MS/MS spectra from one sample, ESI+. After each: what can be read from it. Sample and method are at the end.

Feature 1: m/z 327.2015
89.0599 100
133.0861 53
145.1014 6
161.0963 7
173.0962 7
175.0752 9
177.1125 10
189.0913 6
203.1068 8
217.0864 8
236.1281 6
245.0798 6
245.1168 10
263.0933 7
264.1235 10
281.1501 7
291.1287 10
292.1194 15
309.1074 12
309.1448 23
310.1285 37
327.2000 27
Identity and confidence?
[M+H]+ of C14H30O8; a weak lead is heptaethylene glycol, OCCOCCOCCOCCOCCOCCOCCO or something close to it. It comes off at 3.1 min.
Peak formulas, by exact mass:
  327.2000 precursor
  177.1125 C8H17O4+
  175.0752 C11H11O2+
  173.0962 C12H13O+
  161.0963 C11H13O+
  145.1014 C11H13+
  133.0861 C6H13O3+
  89.0599 C4H9O2+
Chance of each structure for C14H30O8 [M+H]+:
  heptaethylene glycol, OCCOCCOCCOCCOCCOCCOCCO, p=0.13
  something else, p=0.87

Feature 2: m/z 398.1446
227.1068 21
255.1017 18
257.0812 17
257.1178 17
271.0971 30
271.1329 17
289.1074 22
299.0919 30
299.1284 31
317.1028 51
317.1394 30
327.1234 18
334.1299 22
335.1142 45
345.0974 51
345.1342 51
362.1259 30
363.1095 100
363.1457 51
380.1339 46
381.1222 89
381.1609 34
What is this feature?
Losses from the precursor: H2O to 380.1339. It comes off at 3.1 min.

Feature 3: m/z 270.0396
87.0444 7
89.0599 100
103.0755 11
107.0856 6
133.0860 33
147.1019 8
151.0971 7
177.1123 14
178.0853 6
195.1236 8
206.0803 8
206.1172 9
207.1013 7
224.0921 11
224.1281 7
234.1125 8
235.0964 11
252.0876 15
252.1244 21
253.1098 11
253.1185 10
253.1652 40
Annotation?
By mass alone: 133.0860 C6H13O3+, 103.0755 C5H11O2+, 89.0599 C4H9O2+, 87.0444 C4H7O2+. It comes off at 3.1 min.

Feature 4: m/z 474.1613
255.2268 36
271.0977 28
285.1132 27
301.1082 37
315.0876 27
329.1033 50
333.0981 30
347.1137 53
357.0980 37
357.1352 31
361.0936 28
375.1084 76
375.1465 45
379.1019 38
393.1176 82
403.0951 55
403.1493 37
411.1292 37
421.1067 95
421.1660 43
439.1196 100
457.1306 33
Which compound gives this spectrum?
The ion is C20H28NO12+. It comes off at 3.2 min.
Peak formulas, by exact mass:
  411.1292 C19H23O10+ (CH5NO2 lost)
  403.1493 C17H25NO10+•
  393.1176 C19H21O9+ (CH7NO3 lost)
  379.1019 C18H19O9+ (C2H9NO3 lost)
  375.1084 C19H19O8+ (CH9NO4 lost)
  361.0936 C18H17O8+
  357.0980 C19H17O7+
  347.1137 C18H19O7+
  333.0981 C17H17O7+
  329.1033 C18H17O6+
  315.0876 C17H15O6+
  301.1082 C17H17O5+
  285.1132 C17H17O4+

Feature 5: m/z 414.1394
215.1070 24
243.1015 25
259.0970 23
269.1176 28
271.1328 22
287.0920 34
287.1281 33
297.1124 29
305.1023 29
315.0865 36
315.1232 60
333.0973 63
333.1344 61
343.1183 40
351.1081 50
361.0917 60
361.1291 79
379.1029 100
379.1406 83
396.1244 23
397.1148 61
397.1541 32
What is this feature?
Likely formula C18H20O10 ([M+NH4]+, ion C18H24NO10+). It comes off at 3.2 min.
Peak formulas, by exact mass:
  397.1148 C18H21O10+ (NH3 lost)
  379.1029 C18H19O9+ (H2O + NH3 lost)
  361.0917 C18H17O8+ (2 H2O + NH3 lost)
  351.1081 C17H19O8+ (CH5NO2 lost)
  333.0973 C17H17O7+ (CH7NO3 lost)
  315.0865 C17H15O6+ (CH9NO4 lost)
  305.1023 C16H17O6+
  287.1281 C17H19O4+
  287.0920 C16H15O5+
  271.1328 C17H19O3+
  269.1176 C17H17O3+
  259.0970 C15H15O4+
  243.1015 C15H15O3+
  215.1070 C14H15O2+

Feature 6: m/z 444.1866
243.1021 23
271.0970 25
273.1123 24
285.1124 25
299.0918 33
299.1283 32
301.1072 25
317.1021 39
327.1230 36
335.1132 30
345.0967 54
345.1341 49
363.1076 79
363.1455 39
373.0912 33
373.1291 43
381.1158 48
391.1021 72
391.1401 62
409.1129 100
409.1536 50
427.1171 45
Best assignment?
Likely formula C20H26O10 ([M+NH4]+, ion C20H30NO10+). It comes off at 3.3 min.
Peak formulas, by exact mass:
  391.1401 C20H23O8+ (2 H2O + NH3 lost)
  373.1291 C20H21O7+ (H9NO3 lost)
  363.1455 C19H23O7+ (CH7NO3 lost)
  363.1076 C18H19O8+ (C2H11NO2 lost)
  345.1341 C19H21O6+ (CH9NO4 lost)
  345.0967 C18H17O7+ (C2H13NO3 lost)
  335.1132 C17H19O7+
  327.1230 C19H19O5+
  317.1021 C17H17O6+
  301.1072 C17H17O5+
  299.1283 C18H19O4+
  299.0918 C17H15O5+
  285.1124 C17H17O4+
  243.1021 C15H15O3+

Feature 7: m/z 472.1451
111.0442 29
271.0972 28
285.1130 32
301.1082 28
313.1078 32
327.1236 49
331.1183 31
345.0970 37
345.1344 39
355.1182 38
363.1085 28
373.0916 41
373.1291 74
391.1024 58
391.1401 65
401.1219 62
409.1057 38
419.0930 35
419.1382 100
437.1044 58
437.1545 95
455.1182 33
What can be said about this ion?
Ion formula probably C20H26NO12+. It comes off at 3.3 min.
Peak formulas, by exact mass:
  455.1182 C20H23O12+ (NH3 lost)
  391.1024 C19H19O9+ (CH7NO3 lost)
  373.0916 C19H17O8+ (CH9NO4 lost)
  363.1085 C18H19O8+
  345.1344 C19H21O6+
  345.0970 C18H17O7+
  331.1183 C18H19O6+
  327.1236 C19H19O5+
  313.1078 C18H17O5+
  301.1082 C17H17O5+
  285.1130 C17H17O4+
  271.0972 C16H15O4+
  111.0442 C6H7O2+

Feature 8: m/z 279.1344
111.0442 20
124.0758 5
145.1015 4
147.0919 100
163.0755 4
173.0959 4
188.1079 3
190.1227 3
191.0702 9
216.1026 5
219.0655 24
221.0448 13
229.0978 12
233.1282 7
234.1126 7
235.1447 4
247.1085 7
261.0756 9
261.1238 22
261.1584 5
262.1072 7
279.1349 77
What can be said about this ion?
Tentatively alpha-ribazole, Cc1cc2ncn(C3OC(CO)C(O)C3O)c2cc1C (C14H18N2O4, [M+H]+). It comes off at 3.3 min.
Peak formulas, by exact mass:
  279.1349 precursor
  262.1072 C14H16NO4+ (NH3 lost)
  261.1238 C14H17N2O3+ (H2O lost)
  247.1085 C13H15N2O3+ (CH4O lost)
  235.1447 C13H19N2O2+ (CO2 lost)
  234.1126 C13H16NO3+ (CH3NO lost)
  233.1282 C13H17N2O2+ (CH2O2 lost)
  229.0978 C13H13N2O2+ (CH6O2 lost)
  219.0655 C12H11O4+ (C2H8N2 lost)
  216.1026 C13H14NO2+ (CH5NO2 lost)
  191.0702 C11H11O3+ (C3H8N2O lost)
  173.0959 C12H13O+
  147.0919 C9H11N2+
  145.1015 C11H13+
  124.0758 C7H10NO+
  111.0442 C6H7O2+
Chance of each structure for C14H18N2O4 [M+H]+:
  alpha-ribazole, Cc1cc2ncn(C3OC(CO)C(O)C3O)c2cc1C, p=0.65
  something else, p=0.35

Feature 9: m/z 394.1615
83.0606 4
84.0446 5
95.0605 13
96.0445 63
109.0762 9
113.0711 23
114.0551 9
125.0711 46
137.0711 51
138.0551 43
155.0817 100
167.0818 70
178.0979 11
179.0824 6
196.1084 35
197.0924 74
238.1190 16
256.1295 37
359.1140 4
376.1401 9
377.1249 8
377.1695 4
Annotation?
Ion formula probably C18H24N3O7+. It comes off at 3.4 min.
Peak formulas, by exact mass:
  256.1295 C11H18N3O4+
  238.1190 C11H16N3O3+
  197.0924 C9H13N2O3+
  196.1084 C9H14N3O2+
  179.0824 C9H11N2O2+
  178.0979 C9H12N3O+
  167.0818 C8H11N2O2+
  155.0817 C7H11N2O2+
  138.0551 C7H8NO2+
  137.0711 C7H9N2O+
  125.0711 C6H9N2O+
  114.0551 C5H8NO2+
  113.0711 C5H9N2O+
  109.0762 C6H9N2+
  96.0445 C5H6NO+
  95.0605 C5H7N2+
  84.0446 C4H6NO+
  83.0606 C4H7N2+

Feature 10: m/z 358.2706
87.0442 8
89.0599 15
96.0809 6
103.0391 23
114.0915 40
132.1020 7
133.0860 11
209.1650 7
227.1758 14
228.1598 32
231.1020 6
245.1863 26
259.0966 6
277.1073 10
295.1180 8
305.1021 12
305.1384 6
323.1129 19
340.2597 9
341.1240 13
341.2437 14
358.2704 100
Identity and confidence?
Tentatively 6-[6-(6-aminohexanoylamino)hexanoylamino]hexanoic acid, NCCCCCC(=O)NCCCCCC(=O)NCCCCCC(=O)O (C18H35N3O4, [M+H]+). It comes off at 3.4 min.
Peak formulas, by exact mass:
  358.2704 precursor
  341.2437 C18H33N2O4+ (NH3 lost)
  340.2597 C18H34N3O3+ (H2O lost)
  245.1863 C12H25N2O3+
  228.1598 C12H22NO3+
  227.1758 C12H23N2O2+
  209.1650 C12H21N2O+
  132.1020 C6H14NO2+
  114.0915 C6H12NO+
  103.0391 C4H7O3+
  96.0809 C6H10N+
  87.0442 C4H7O2+
Chance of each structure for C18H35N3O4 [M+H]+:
  6-[6-(6-aminohexanoylamino)hexanoylamino]hexanoic acid, NCCCCCC(=O)NCCCCCC(=O)NCCCCCC(=O)O, p=0.68
  something else, p=0.32

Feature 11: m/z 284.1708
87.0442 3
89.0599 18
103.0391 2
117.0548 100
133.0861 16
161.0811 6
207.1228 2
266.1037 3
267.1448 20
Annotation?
Tentatively COC(=O)COCCOCCOCCOCCO (C11H22O7, [M+NH4]+). Likely class: Carboxylic acids and derivatives. It comes off at 3.4 min.
Peak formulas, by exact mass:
  267.1448 C11H23O7+ (NH3 lost)
  133.0861 C6H13O3+
  117.0548 C5H9O3+
  89.0599 C4H9O2+
Chance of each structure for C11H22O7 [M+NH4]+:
  COC(=O)COCCOCCOCCOCCO, p=0.69
  something else, p=0.31

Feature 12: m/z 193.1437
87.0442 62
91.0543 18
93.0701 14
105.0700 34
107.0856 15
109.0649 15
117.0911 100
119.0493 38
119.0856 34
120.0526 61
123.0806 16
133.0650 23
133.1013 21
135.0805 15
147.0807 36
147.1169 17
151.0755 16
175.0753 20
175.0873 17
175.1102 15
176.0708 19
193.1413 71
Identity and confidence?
By mass alone: 117.0911 C6H13O2+. It comes off at 3.5 min.

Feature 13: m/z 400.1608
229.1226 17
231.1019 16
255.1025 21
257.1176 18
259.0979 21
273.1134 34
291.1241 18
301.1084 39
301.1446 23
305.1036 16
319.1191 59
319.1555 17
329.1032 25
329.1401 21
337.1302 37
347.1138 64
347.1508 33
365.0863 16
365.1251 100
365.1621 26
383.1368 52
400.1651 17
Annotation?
Likely formula C18H22O9 ([M+NH4]+, ion C18H26NO9+). It comes off at 3.6 min.
Peak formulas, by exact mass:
  400.1651 precursor
  347.1138 C18H19O7+ (2 H2O + NH3 lost)
  329.1032 C18H17O6+ (H9NO3 lost)
  319.1191 C17H19O6+ (CH7NO3 lost)
  301.1084 C17H17O5+ (CH9NO4 lost)
  291.1241 C16H19O5+
  273.1134 C16H17O4+
  257.1176 C16H17O3+
  255.1025 C16H15O3+
  231.1019 C14H15O3+
  229.1226 C15H17O2+

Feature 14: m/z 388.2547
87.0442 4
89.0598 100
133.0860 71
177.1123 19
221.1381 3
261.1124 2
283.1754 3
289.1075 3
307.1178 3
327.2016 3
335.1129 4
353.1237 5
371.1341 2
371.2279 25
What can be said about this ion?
Tentatively Octaethylene glycol, OCCOCCOCCOCCOCCOCCOCCOCCO (C16H34O9, [M+NH4]+). It comes off at 3.6 min.
Peak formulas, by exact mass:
  371.2279 C16H35O9+ (NH3 lost)
  177.1123 C8H17O4+
  133.0860 C6H13O3+
  89.0598 C4H9O2+
  87.0442 C4H7O2+
Chance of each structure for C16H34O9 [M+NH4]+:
  Octaethylene glycol, OCCOCCOCCOCCOCCOCCOCCOCCO, p=0.61
  something else, p=0.39

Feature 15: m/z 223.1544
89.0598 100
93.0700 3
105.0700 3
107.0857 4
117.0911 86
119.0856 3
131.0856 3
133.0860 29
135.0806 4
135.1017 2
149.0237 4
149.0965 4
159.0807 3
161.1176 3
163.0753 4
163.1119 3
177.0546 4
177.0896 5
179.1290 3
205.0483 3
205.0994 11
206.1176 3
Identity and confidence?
Tentatively 3,6,9,12-Tetraoxatetradecan-1-ol, CCOCCOCCOCCOCCO (C10H22O5, [M+H]+). It comes off at 3.6 min.
Peak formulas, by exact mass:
  135.0806 C9H11O+ (CH12O4 lost)
  133.0860 C6H13O3+ (C4H10O2 lost)
  117.0911 C6H13O2+
  89.0598 C4H9O2+
Chance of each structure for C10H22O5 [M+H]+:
  3,6,9,12-Tetraoxatetradecan-1-ol, CCOCCOCCOCCOCCO, p=0.58
  something else, p=0.42

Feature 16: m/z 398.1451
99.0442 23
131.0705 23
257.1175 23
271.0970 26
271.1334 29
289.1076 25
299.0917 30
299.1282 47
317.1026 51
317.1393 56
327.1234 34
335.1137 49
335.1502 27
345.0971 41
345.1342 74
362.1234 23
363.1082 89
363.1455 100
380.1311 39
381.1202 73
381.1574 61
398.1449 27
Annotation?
The ion is C18H24NO9+. It comes off at 3.6 min.
Peak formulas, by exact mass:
  398.1449 precursor
  363.1082 C18H19O8+ (H2O + NH3 lost)
  362.1234 C18H20NO7+ (2 H2O lost)
  345.0971 C18H17O7+ (2 H2O + NH3 lost)
  335.1137 C17H19O7+ (CH5NO2 lost)
  317.1026 C17H17O6+ (CH7NO3 lost)
  299.0917 C17H15O5+ (CH9NO4 lost)
  289.1076 C16H17O5+
  271.1334 C17H19O3+
  271.0970 C16H15O4+
  257.1175 C16H17O3+
  131.0705 C6H11O3+
  99.0442 C5H7O2+

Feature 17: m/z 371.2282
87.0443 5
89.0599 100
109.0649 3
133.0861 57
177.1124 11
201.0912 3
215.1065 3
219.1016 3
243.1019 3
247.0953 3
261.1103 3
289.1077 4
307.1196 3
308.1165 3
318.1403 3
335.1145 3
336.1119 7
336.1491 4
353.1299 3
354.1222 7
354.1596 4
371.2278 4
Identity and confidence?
Tentatively Octaethylene glycol, OCCOCCOCCOCCOCCOCCOCCOCCO (C16H34O9, [M+H]+). It comes off at 3.6 min.
Peak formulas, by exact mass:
  371.2278 precursor
  177.1124 C8H17O4+
  133.0861 C6H13O3+
  89.0599 C4H9O2+
  87.0443 C4H7O2+
Chance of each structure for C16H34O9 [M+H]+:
  Octaethylene glycol, OCCOCCOCCOCCOCCOCCOCCOCCO, p=0.65
  something else, p=0.35

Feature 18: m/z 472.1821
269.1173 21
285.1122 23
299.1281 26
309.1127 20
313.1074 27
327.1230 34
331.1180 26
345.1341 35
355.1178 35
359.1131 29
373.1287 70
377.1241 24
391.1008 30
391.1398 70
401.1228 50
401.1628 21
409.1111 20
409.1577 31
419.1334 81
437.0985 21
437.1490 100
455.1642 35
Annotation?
The ion is C21H30NO11+. It comes off at 3.6 min.
Peak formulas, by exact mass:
  419.1334 C21H23O9+ (2 H2O + NH3 lost)
  409.1577 C16H27NO11+•
  401.1228 C21H21O8+ (H9NO3 lost)
  391.1398 C20H23O8+ (CH7NO3 lost)
  377.1241 C19H21O8+ (C2H9NO3 lost)
  373.1287 C20H21O7+ (CH9NO4 lost)
  359.1131 C19H19O7+
  355.1178 C20H19O6+
  345.1341 C19H21O6+
  331.1180 C18H19O6+
  327.1230 C19H19O5+
  313.1074 C18H17O5+
  309.1127 C19H17O4+
  299.1281 C18H19O4+

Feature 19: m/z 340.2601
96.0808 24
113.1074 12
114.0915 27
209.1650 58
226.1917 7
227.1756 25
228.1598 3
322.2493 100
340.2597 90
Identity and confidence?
[M+H]+ of C18H33N3O3, probably O=C1CCCCCNC(=O)CCCCCNC(=O)CCCCCN1. Likely class: Lactams. It comes off at 3.7 min.
Peak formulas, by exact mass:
  340.2597 precursor
  322.2493 C18H32N3O2+ (H2O lost)
  227.1756 C12H23N2O2+
  226.1917 C12H24N3O+
  209.1650 C12H21N2O+
  114.0915 C6H12NO+
  113.1074 C6H13N2+
  96.0808 C6H10N+
Chance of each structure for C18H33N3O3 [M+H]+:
  O=C1CCCCCNC(=O)CCCCCNC(=O)CCCCCN1, p=0.75
  something else, p=0.25

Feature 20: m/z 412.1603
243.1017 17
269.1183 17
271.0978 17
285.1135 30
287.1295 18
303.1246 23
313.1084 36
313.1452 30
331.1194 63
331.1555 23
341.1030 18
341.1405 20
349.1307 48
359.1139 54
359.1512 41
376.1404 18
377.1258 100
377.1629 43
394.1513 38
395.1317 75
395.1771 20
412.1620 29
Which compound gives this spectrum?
The ion is C19H26NO9+. It comes off at 3.7 min.

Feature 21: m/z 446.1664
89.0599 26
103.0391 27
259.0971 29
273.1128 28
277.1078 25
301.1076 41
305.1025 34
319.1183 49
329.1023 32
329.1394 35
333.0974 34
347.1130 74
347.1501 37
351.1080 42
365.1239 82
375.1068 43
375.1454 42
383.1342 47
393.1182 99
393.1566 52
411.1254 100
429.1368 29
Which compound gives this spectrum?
Likely formula C19H24O11 ([M+NH4]+, ion C19H28NO11+). It comes off at 3.7 min.
Peak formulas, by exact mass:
  393.1182 C19H21O9+ (2 H2O + NH3 lost)
  383.1342 C18H23O9+ (CH5NO2 lost)
  375.1068 C19H19O8+ (H9NO3 lost)
  365.1239 C18H21O8+ (CH7NO3 lost)
  351.1080 C17H19O8+ (C2H9NO3 lost)
  347.1130 C18H19O7+ (CH9NO4 lost)
  333.0974 C17H17O7+
  329.1023 C18H17O6+
  319.1183 C17H19O6+
  305.1025 C16H17O6+
  301.1076 C17H17O5+
  277.1078 C15H17O5+
  273.1128 C16H17O4+
  103.0391 C4H7O3+
  89.0599 C4H9O2+

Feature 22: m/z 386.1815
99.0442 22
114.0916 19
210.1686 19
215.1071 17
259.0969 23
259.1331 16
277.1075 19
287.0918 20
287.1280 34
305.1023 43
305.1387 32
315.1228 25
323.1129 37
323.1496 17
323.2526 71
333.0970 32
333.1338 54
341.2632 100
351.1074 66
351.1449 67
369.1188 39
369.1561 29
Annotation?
Likely formula C18H24O8 ([M+NH4]+, ion C18H28NO8+). It comes off at 3.7 min.
Peak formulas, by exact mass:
  369.1561 C18H25O8+ (NH3 lost)
  351.1449 C18H23O7+ (H2O + NH3 lost)
  333.1338 C18H21O6+ (2 H2O + NH3 lost)
  323.1496 C17H23O6+ (CH5NO2 lost)
  323.1129 C16H19O7+ (C2H9NO lost)
  315.1228 C18H19O5+ (H9NO3 lost)
  305.1387 C17H21O5+ (CH7NO3 lost)
  305.1023 C16H17O6+ (C2H11NO2 lost)
  287.1280 C17H19O4+ (CH9NO4 lost)
  287.0918 C16H15O5+ (C2H13NO3 lost)
  277.1075 C15H17O5+
  259.1331 C16H19O3+
  259.0969 C15H15O4+
  99.0442 C5H7O2+

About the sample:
Source given for the study: environmental samples
Mass spectrometer: Q Exactive
Study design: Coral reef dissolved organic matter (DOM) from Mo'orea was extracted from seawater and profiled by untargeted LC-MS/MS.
Setting: coral reef, Mo'orea
Material: seawater DOM (PPL extract)
Method: Q Exactive LC-MS/MS, PPL extract
Project: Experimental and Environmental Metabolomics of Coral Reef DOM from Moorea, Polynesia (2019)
Tags: Dissolved organic matter, DOM, Marine metabolomics, Coral reef
